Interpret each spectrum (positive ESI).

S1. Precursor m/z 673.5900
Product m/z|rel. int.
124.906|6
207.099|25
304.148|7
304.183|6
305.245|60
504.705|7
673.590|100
A weak lead: CE 18:1, C45H78O2, [M+Na]+.

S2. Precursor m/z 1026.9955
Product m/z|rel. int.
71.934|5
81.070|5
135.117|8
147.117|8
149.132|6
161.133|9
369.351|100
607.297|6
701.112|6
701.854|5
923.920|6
Small ions: 149.132 C11H17+, 147.117 C11H15+, 135.117 C10H15+. No formula scored well. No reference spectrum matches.

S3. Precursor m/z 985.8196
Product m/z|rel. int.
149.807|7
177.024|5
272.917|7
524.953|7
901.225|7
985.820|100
The ion is C63H110NaO6+. This ion alone may not settle the call.

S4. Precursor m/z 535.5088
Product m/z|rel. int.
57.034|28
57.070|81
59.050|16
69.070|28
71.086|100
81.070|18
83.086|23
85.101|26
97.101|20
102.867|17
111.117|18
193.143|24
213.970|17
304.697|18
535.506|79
Small ions: 71.086 C5H11+, 57.070 C4H9+, 57.034 C3H5O+. Candidate ion formulas, none certain: C35H67O3+ (score 0.84, explains 76%). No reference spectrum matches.

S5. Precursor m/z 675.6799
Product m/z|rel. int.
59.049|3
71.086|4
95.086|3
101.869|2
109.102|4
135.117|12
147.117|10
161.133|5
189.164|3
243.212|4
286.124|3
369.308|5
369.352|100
Small ions: 161.133 C12H17+, 147.117 C11H15+, 135.117 C10H15+. Candidate ion formulas, none certain: C49H87+ (score 0.78, explains 74%). Top candidate: [M+H]+ of C49H86. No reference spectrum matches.

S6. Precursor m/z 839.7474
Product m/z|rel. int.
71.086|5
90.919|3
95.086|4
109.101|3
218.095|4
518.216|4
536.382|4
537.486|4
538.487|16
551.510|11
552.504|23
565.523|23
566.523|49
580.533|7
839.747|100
The ion is C53H100NaO5+. This ion alone may not settle the call.

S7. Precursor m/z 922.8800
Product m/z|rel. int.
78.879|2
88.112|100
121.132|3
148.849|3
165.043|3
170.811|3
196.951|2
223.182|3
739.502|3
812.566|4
Ion formula probably C58H116NO6+. Likely class: Glycerolipids.

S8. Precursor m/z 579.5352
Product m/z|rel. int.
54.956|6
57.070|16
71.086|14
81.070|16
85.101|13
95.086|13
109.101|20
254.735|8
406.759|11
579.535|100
Ion formula probably C37H71O4+.

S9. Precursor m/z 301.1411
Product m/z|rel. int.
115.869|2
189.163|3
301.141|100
[M+Na]+ of C16H22O4; a weak lead is Dibutyl phthalate, CCCCOC(=O)c1ccccc1C(=O)OCCCC or something close to it. Likely class: Benzene and substituted derivatives. This ion alone may not settle the call.

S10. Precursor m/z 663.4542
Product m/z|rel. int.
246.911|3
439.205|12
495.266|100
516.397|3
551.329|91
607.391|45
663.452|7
Precursor loses C4H8 to 607.391. Fragments: 607.391 C38H56O4P+, 551.329 C34H48O4P+, 495.266 C30H40O4P+, 439.205 C26H32O4P+. [M+H]+ of C42H63O4P, probably Tris(2,4-di-tert-butylphenyl)phosphate, CC(C)(C)c1ccc(OP(=O)(Oc2ccc(C(C)(C)C)cc2C(C)(C)C)Oc2ccc(C(C)(C)C)cc2C(C)(C)C)c(C(C)(C)C)c1. Likely class: Organic phosphoric acids and derivatives.
Structure candidates for C42H63O4P [M+H]+, most likely first: 0.80 Tris(2,4-di-tert-butylphenyl)phosphate, CC(C)(C)c1ccc(OP(=O)(Oc2ccc(C(C)(C)C)cc2C(C)(C)C)Oc2ccc(C(C)(C)C)cc2C(C)(C)C)c(C(C)(C)C)c1; 0.04 tris(3,5-ditert-butylphenyl) phosphate, CC(C)(C)c1cc(OP(=O)(Oc2cc(C(C)(C)C)cc(C(C)(C)C)c2)Oc2cc(C(C)(C)C)cc(C(C)(C)C)c2)cc(C(C)(C)C)c1; 0.16 something else

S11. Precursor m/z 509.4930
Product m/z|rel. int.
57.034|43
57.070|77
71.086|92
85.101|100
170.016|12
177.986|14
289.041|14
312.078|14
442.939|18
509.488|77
Small ions: 85.101 C6H13+, 71.086 C5H11+, 57.070 C4H9+. Candidate ion formulas, none certain: C33H65O3+ (score 0.80, explains 65%). Top candidate: [M+H]+ of C33H64O3. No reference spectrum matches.

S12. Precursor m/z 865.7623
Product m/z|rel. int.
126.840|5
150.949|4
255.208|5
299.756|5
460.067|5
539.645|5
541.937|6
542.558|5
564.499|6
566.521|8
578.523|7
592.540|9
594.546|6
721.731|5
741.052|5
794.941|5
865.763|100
The ion is C55H102NaO5+. This ion alone may not settle the call.

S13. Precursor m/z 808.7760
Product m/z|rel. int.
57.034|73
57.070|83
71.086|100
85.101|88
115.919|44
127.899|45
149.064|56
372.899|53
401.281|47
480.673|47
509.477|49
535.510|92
Fragment formulas: 535.510 C35H67O3+, 85.101 C6H13+, 71.086 C5H11+, 57.070 C4H9+. Ion C51H102NO5+, likely [M+NH4]+ of C51H98O5; structure open.

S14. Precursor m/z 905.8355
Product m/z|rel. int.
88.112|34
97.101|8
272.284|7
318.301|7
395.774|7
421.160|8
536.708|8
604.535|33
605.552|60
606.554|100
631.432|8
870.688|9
Small ions: 97.101 C7H13+, 88.112 C5H14N+. No formula scored well. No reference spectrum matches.

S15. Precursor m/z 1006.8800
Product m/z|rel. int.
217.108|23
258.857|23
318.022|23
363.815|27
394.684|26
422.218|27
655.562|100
Ion formula probably C65H116NO6+. Some main peaks are unassigned, so the spectrum may be mixed.

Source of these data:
Species: Homo sapiens
Instrument: Thermo Q Exactive Orbitrap
Sample metadata: material: LNCaP AI cells; strain: LNCaP AI; method: positive polarity, reversed-phase C18; extract: butanol-methanol (1:1); chromatography: Reversed phase; Acquity CSH C18 (100 x 2.1mm, 1.7um)
Title: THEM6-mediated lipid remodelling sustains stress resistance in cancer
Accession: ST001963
